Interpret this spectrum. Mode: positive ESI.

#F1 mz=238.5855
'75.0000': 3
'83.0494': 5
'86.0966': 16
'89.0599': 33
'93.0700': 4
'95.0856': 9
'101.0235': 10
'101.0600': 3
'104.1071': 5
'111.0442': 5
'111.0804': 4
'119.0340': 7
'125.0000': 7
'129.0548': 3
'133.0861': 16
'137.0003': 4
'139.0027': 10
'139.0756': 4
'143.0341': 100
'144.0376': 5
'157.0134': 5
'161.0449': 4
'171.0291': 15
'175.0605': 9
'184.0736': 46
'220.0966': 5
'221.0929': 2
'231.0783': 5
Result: No annotation. Elutes at 135 s.

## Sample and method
Source given for the study: Ocean Environmental Samples
Acquired on: Q Exactive
Study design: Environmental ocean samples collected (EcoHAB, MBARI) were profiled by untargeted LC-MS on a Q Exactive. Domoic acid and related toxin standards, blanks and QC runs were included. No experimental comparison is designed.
Method: Q Exactive
Study: 220420 EcoHABMBARI0421 EnvMetabOrbi
